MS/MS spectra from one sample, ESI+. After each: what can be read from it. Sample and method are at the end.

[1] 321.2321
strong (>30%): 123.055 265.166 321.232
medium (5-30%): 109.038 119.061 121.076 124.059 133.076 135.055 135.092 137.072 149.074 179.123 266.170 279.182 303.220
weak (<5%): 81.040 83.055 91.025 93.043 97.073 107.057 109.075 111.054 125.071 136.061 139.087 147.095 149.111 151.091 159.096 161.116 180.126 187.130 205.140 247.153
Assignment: Neutral losses: H2O to 303.220. By mass alone: 135.092 C8H11N2+, 133.076 C8H9N2+, 121.076 C7H9N2+, 119.061 C7H7N2+. No confident formula. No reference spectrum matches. Elutes at 6.5 min.

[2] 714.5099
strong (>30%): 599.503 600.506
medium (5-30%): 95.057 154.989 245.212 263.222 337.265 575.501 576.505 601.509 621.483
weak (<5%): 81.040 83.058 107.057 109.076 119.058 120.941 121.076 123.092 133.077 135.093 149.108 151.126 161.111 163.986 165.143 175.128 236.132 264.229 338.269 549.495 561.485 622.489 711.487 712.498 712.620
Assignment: Best ion formula, uncertain: C39H73NO8P+. (p = 0.78). Elutes at 6.6 min.
Peaks: m/z 154.989 C6H4O3P+ | m/z 245.212 C14H29O3+ | m/z 263.222 C14H31O4+ | m/z 561.485 C36H65O4+ | m/z 575.501 C37H67O4+ | m/z 621.483 C34H70O7P+ (C5H3NO lost)

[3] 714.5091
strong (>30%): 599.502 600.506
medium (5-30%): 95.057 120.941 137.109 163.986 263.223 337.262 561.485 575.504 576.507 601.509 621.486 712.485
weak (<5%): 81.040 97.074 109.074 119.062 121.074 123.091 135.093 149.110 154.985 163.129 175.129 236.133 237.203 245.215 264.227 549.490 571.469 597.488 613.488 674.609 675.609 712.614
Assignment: Best ion formula, uncertain: C39H73NO8P+. (p = 0.78). Elutes at 6.6 min.
Peaks: m/z 263.223 C17H29NO+• | m/z 561.485 C36H65O4+ | m/z 575.504 C37H67O4+ | m/z 621.486 C34H70O7P+ (C5H3NO lost)

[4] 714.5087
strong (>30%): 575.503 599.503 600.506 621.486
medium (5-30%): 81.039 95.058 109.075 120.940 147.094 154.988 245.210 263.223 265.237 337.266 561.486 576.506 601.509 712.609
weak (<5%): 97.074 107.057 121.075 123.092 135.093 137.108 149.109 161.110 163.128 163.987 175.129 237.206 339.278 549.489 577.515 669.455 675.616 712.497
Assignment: Best ion formula, uncertain: C39H73NO8P+. (p = 0.78). Elutes at 6.7 min.
Peaks: m/z 263.223 C14H31O4+ | m/z 549.489 C35H65O4+ | m/z 561.486 C36H65O4+ | m/z 575.503 C37H67O4+ | m/z 621.486 C34H70O7P+ (C5H3NO lost)

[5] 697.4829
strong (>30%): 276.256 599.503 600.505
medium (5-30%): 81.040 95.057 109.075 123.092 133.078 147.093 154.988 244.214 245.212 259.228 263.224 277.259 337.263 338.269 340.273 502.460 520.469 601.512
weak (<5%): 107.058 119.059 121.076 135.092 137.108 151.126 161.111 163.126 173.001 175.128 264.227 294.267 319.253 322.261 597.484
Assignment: Probably PA 36:4, C39H69O8P, as [M+H]+. (p = 0.77). Elutes at 6.7 min.
Peaks: m/z 245.212 C14H29O3+ | m/z 259.228 C15H31O3+ | m/z 599.503 C39H67O4+ (H3PO4 lost)

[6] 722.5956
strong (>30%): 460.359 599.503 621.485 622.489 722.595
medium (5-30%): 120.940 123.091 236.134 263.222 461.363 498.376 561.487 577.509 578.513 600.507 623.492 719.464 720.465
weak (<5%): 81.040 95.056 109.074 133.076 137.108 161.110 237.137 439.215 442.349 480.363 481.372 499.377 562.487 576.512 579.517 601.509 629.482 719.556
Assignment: By mass alone: 137.108 C8H13N2+, 133.076 C8H9N2+, 123.091 C7H11N2+. No confident formula. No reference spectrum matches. Elutes at 6.9 min.

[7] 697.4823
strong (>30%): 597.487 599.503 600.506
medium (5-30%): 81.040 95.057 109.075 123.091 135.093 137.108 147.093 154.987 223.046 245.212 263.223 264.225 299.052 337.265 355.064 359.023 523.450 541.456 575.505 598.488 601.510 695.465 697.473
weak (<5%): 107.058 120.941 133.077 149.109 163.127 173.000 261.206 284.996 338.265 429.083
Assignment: C39H70O8P+; most likely C39H69O8P as [M+H]+. No structure assigned. (p = 0.88). Elutes at 6.9 min.
Peaks: m/z 173.000 C6H6O4P+ | m/z 245.212 C14H29O3+ | m/z 261.206 C14H29O4+ | m/z 263.223 C14H31O4+ | m/z 575.505 C37H67O4+ | m/z 597.487 C39H65O4+ (H5O4P lost) | m/z 599.503 C39H67O4+ (H3PO4 lost) | m/z 697.473 precursor

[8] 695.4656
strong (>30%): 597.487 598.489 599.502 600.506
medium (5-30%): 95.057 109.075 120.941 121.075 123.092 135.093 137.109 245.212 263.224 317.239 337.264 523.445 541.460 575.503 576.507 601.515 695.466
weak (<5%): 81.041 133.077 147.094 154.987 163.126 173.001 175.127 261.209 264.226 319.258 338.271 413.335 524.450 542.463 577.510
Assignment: Probably PA 36:5, C39H67O8P, as [M+H]+. A better scan would help confirm this. (p = 0.70). Elutes at 7.0 min.
Peaks: m/z 245.212 C14H29O3+ | m/z 541.460 C36H61O3+ | m/z 575.503 C37H67O4+ | m/z 597.487 C39H65O4+ (H3PO4 lost) | m/z 599.502 C39H67O4+ (HO4P lost) | m/z 695.466 precursor

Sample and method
Species named by the depositors: Several mushrooms species
Instrument: impact HD
Study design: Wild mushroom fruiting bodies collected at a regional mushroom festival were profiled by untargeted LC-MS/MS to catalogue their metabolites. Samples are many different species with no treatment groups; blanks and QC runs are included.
Material: mushroom fruiting body tissue
Setting: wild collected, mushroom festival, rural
Extract: methanol
Study: Mount Pisgah Mushrooms 2019 Samples
Accession: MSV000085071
